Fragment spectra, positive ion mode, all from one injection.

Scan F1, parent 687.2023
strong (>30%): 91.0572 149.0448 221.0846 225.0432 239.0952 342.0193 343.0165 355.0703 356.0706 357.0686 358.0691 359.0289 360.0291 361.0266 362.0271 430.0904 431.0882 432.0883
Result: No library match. No formula scored well. Small ions: 149.0448 C5H9O5+. Elutes at 707 s.

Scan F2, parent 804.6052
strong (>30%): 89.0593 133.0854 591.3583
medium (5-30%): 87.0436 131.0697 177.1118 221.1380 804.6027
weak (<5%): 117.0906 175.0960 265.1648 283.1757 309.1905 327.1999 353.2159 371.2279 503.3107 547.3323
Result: Ion formula probably C40H86NO14+. (p = 0.50). Elutes at 708 s.
Assigned peaks: m/z 804.6027 precursor; m/z 591.3583 C26H55O14+; m/z 221.1380 C10H21O5+; m/z 177.1118 C8H17O4+; m/z 175.0960 C8H15O4+; m/z 133.0854 C6H13O3+; m/z 131.0697 C6H11O3+; m/z 89.0593 C4H9O2+; m/z 87.0436 C4H7O2+
Structure candidates for C40H82O14 [M+NH4]+, most likely first: CCCCCCCCCCCCCCOCCOCCOCCOCCOCCOCCOCCOCCOCCOCCOCCOCCOCCO: 0.42; none of these: 0.58

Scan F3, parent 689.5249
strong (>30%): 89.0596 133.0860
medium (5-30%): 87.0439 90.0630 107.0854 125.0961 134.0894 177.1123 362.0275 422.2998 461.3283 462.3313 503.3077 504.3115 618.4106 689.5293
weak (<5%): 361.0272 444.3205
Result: Ion formula probably C34H74NO12+. The selected precursor is its M+1 isotope peak. (p = 0.73). Elutes at 708 s.

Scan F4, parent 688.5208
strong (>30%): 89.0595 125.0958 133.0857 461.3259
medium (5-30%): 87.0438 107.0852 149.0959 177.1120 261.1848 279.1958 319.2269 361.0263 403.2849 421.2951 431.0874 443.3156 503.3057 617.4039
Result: C34H74NO12+; most likely C34H70O12 as [M+NH4]+. No structure assigned. (p = 0.75). Elutes at 709 s.
Assigned peaks: m/z 503.3057 C22H47O12+; m/z 319.2269 C20H31O3+; m/z 279.1958 C17H27O3+; m/z 261.1848 C17H25O2+; m/z 177.1120 C8H17O4+; m/z 149.0959 C10H13O+; m/z 133.0857 C6H13O3+; m/z 125.0958 C8H13O+; m/z 107.0852 C8H11+; m/z 89.0595 C4H9O2+; m/z 87.0438 C4H7O2+
Structure candidates for C34H70O12 [M+NH4]+, most likely first: CCCCCCCCCCCCOCCOCCOCCOCCOCCOCCOCCOCCOCCOCCOCCO: 0.15; none of these: 0.85

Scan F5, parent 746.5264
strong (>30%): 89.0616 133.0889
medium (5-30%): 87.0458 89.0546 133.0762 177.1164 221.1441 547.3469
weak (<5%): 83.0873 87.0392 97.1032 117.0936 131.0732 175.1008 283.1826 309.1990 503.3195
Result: Ion formula probably C36H76NO14+. The call may need more than this one scan. Some main peaks are unassigned, so the spectrum may be mixed. Elutes at 709 s.

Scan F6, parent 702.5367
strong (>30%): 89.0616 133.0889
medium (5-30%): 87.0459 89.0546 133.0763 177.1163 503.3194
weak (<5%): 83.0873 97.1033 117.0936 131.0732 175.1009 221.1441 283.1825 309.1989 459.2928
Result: Ion formula probably C35H76NO12+. Some main peaks are unassigned, so the spectrum may be mixed. Elutes at 710 s.

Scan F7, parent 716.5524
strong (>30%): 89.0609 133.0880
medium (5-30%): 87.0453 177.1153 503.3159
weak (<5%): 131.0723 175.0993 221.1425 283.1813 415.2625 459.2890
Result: Ion formula probably C36H78NO12+. This scan alone may not settle the call. Elutes at 710 s.

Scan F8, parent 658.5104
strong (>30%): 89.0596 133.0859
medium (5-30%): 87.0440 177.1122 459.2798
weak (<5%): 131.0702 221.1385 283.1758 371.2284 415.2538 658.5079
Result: C33H72NO11+; most likely C33H68O11 as [M+NH4]+. No structure assigned. (p = 0.78). Elutes at 711 s.
Assigned peaks: m/z 658.5079 precursor; m/z 459.2798 C20H43O11+; m/z 177.1122 C8H17O4+; m/z 133.0859 C6H13O3+; m/z 89.0596 C4H9O2+; m/z 87.0440 C4H7O2+
Structure candidates for C33H68O11 [M+NH4]+, most likely first: C13-Alcohol-10-ethoxylate, CCCCCCCCCCCCCOCCOCCOCCOCCOCCOCCOCCOCCOCCOCCO: 0.23; CCCCCCCCCCCC(C)OCCOCCOCCOCCOCCOCCOCCOCCOCCOCCO: 0.20; CC(C)CCCCCCCCCCOCCOCCOCCOCCOCCOCCOCCOCCOCCOCCO: 0.05; none of these: 0.52

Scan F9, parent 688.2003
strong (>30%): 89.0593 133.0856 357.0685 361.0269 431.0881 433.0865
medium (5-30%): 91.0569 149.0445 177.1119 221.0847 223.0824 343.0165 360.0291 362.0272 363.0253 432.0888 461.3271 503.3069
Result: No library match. Tentative formulas, best first: C34H35NNaO13+ 0.10. Small ions: 149.0445 C5H9O5+, 89.0593 C4H9O2+. Elutes at 711 s.

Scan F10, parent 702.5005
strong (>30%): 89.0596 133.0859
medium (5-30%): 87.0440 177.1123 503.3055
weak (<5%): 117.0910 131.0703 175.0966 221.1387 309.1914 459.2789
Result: C34H72NO13+; most likely C34H68O13 as [M+NH4]+. No structure assigned. (p = 0.79). Elutes at 711 s.
Assigned peaks: m/z 503.3055 C22H47O12+; m/z 221.1387 C10H21O5+; m/z 177.1123 C8H17O4+; m/z 133.0859 C6H13O3+; m/z 89.0596 C4H9O2+; m/z 87.0440 C4H7O2+
Structure candidates for C34H68O13 [M+NH4]+, most likely first: CCCCCCCCCCOCCOCCOCCOCCOCCOCCOCCOCCOCCOCCOCCC(=O)OC: 0.09; CCCCCCCCCCOCCOCCOCCOCCOCCOCCOCCOCCOCCOCCOCCOC(C)=O: 0.07; CCCCCCCCCCCC(=O)OCCOCCOCCOCCOCCOCCOCCOCCOCCOCCOCCO: 0.06; none of these: 0.78

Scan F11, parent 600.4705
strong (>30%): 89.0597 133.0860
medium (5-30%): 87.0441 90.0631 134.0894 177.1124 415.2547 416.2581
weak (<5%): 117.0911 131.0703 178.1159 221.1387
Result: Likely Polidocanol, CCCCCCCCCCCCOCCOCCOCCOCCOCCOCCOCCOCCOCCO or a close isomer (C30H62O10, [M+NH4]+). Likely class: Organooxygen compounds. (p = 0.84). Elutes at 712 s.
Assigned peaks: m/z 415.2547 C18H39O10+; m/z 177.1124 C8H17O4+; m/z 133.0860 C6H13O3+; m/z 89.0597 C4H9O2+; m/z 87.0441 C4H7O2+
Structure candidates for C30H62O10 [M+NH4]+, most likely first: Polidocanol, CCCCCCCCCCCCOCCOCCOCCOCCOCCOCCOCCOCCOCCO: 0.84; none of these: 0.16

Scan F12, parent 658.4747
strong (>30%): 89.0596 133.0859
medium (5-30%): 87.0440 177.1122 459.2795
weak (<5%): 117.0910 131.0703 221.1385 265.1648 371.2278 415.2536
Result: Ion formula probably C32H68NO12+. The call may need more than this one scan. (p = 0.66). Elutes at 713 s.
Assigned peaks: m/z 459.2795 C20H43O11+; m/z 177.1122 C8H17O4+; m/z 133.0859 C6H13O3+; m/z 89.0596 C4H9O2+; m/z 87.0440 C4H7O2+

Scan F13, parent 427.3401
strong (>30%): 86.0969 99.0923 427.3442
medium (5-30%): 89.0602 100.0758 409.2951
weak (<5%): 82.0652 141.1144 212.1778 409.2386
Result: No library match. No formula scored well. Small ions: 100.0758 C5H10NO+, 99.0923 C5H11N2+, 89.0602 C4H9O2+, 86.0969 C5H12N+, 82.0652 C5H8N+. Elutes at 713 s.

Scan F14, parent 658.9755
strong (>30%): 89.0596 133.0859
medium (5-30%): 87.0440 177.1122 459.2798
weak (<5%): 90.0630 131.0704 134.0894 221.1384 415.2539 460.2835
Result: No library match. No formula scored well. Small ions: 133.0859 C6H13O3+, 89.0596 C4H9O2+, 87.0440 C4H7O2+. Elutes at 713 s.

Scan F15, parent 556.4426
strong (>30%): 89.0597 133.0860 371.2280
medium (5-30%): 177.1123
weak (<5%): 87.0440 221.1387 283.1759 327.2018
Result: Likely Octaethylene glycol monododecyl ether, CCCCCCCCCCCCOCCOCCOCCOCCOCCOCCOCCOCCO or a close isomer (C28H58O9, [M+NH4]+). Likely class: Organooxygen compounds. (p = 0.71). Elutes at 714 s.
Assigned peaks: m/z 371.2280 C16H35O9+; m/z 327.2018 C14H31O8+; m/z 177.1123 C8H17O4+; m/z 133.0860 C6H13O3+; m/z 89.0597 C4H9O2+; m/z 87.0440 C4H7O2+
Structure candidates for C28H58O9 [M+NH4]+, most likely first: Octaethylene glycol monododecyl ether, CCCCCCCCCCCCOCCOCCOCCOCCOCCOCCOCCOCCO: 0.71; none of these: 0.29

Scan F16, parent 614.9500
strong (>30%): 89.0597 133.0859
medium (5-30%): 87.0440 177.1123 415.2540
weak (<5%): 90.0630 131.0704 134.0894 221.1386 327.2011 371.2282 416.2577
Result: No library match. No formula scored well. Small ions: 133.0859 C6H13O3+, 89.0597 C4H9O2+, 87.0440 C4H7O2+. Elutes at 715 s.

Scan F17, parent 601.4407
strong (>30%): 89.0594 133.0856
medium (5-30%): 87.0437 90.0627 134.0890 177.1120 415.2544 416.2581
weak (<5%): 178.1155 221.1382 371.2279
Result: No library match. No formula scored well. Small ions: 89.0594 C4H9O2+, 87.0437 C4H7O2+. Elutes at 715 s.

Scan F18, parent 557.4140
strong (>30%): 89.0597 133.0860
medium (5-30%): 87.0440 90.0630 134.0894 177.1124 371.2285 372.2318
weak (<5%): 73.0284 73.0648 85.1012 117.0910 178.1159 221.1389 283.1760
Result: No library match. No formula scored well. Small ions: 133.0860 C6H13O3+, 89.0597 C4H9O2+, 87.0440 C4H7O2+. Elutes at 715 s.

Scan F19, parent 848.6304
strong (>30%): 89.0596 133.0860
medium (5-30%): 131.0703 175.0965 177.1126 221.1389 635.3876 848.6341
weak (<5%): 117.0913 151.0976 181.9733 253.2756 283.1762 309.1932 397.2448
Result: Ion formula probably C42H90NO15+. (p = 0.58). Elutes at 716 s.
Assigned peaks: m/z 848.6341 precursor; m/z 635.3876 C28H59O15+; m/z 221.1389 C10H21O5+; m/z 177.1126 C8H17O4+; m/z 175.0965 C8H15O4+; m/z 133.0860 C6H13O3+; m/z 131.0703 C6H11O3+; m/z 89.0596 C4H9O2+
Structure candidates for C42H86O15 [M+NH4]+, most likely first: CCCCCCCCCCCCCCOCCOCCOCCOCCOCCOCCOCCOCCOCCOCCOCCOCCOCCOCCO: 0.46; none of these: 0.54

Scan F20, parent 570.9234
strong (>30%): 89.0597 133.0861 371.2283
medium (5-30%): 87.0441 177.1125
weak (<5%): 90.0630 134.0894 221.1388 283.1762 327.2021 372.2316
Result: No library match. No formula scored well. Small ions: 133.0861 C6H13O3+, 89.0597 C4H9O2+, 87.0441 C4H7O2+. Elutes at 716 s.

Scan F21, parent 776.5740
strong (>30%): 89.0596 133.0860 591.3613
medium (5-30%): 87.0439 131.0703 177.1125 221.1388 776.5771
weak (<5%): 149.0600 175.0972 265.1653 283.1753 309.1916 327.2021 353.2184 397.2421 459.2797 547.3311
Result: Ion formula probably C38H82NO14+. (p = 0.50). Elutes at 717 s.
Assigned peaks: m/z 776.5771 precursor; m/z 591.3613 C26H55O14+; m/z 221.1388 C10H21O5+; m/z 177.1125 C8H17O4+; m/z 175.0972 C8H15O4+; m/z 133.0860 C6H13O3+; m/z 131.0703 C6H11O3+; m/z 89.0596 C4H9O2+; m/z 87.0439 C4H7O2+
Structure candidates for C38H78O14 [M+NH4]+, most likely first: CCCCCCCCCCCCOCCOCCOCCOCCOCCOCCOCCOCCOCCOCCOCCOCCOCCO: 0.42; none of these: 0.58

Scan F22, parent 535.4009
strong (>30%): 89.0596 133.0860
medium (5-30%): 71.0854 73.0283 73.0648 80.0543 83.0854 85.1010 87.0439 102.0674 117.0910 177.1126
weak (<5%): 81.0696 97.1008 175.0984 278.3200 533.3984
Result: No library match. No formula scored well. Small ions: 133.0860 C6H13O3+, 117.0910 C6H13O2+, 89.0596 C4H9O2+, 87.0439 C4H7O2+, 85.1010 C6H13+, 83.0854 C6H11+, 73.0648 C4H9O+, 73.0283 C3H5O2+, 71.0854 C5H11+. Elutes at 717 s.

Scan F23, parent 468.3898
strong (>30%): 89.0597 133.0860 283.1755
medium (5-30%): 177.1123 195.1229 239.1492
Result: C24H54NO7+; most likely C24H50O7 as [M+NH4]+. No structure assigned. (p = 0.84). Elutes at 719 s.
Assigned peaks: m/z 283.1755 C12H27O7+; m/z 239.1492 C10H23O6+; m/z 195.1229 C8H19O5+
Structure candidates for C24H50O7 [M+NH4]+, most likely first: Hexaethylene glycol monododecyl ether, CCCCCCCCCCCCOCCOCCOCCOCCOCCOCCO: 0.38; CCCCCCCCCCC(C)OCCOCCOCCOCCOCCOCCO (in silico): 0.05; none of these: 0.57

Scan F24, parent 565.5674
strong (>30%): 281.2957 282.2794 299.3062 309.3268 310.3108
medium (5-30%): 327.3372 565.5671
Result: Likely N-[2-(hexadecanoylamino)ethyl]octadecanamide, CCCCCCCCCCCCCCCCCC(=O)NCCNC(=O)CCCCCCCCCCCCCCC or a close isomer (C36H72N2O2, [M+H]+). (p = 0.73). Elutes at 720 s.
Assigned peaks: m/z 565.5671 precursor; m/z 327.3372 C20H43N2O+; m/z 310.3108 C20H40NO+; m/z 309.3268 C20H41N2+; m/z 299.3062 C18H39N2O+; m/z 282.2794 C18H36NO+; m/z 281.2957 C18H37N2+
Structure candidates for C36H72N2O2 [M+H]+, most likely first: N-[2-(hexadecanoylamino)ethyl]octadecanamide, CCCCCCCCCCCCCCCCCC(=O)NCCNC(=O)CCCCCCCCCCCCCCC: 0.73; none of these: 0.27

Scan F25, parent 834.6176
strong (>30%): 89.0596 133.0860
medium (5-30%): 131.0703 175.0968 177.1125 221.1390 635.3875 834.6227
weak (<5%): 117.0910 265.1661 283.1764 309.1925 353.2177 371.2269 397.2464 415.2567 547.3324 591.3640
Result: C41H88NO15+; most likely C41H84O15 as [M+NH4]+. No structure assigned. This scan alone may not settle the call. (p = 0.72). Elutes at 721 s.
Assigned peaks: m/z 834.6227 precursor; m/z 635.3875 C28H59O15+; m/z 221.1390 C10H21O5+; m/z 177.1125 C8H17O4+; m/z 175.0968 C8H15O4+; m/z 133.0860 C6H13O3+; m/z 131.0703 C6H11O3+; m/z 89.0596 C4H9O2+
Structure candidates for C41H84O15 [M+NH4]+, most likely first: CCCCCCCCCCCCCOCCOCCOCCOCCOCCOCCOCCOCCOCCOCCOCCOCCOCCOCCO: 0.35; CC(C)CCCCCCCCCCOCCOCCOCCOCCOCCOCCOCCOCCOCCOCCOCCOCCOCCOCCO: 0.03; none of these: 0.62

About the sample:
Sample origin: Burkholderia
Mass spectrometer: Orbitrap ID-X
Medium: 2S4G
Extract: butanol
Method: Orbitrap ID-X LC-MS/MS
Project: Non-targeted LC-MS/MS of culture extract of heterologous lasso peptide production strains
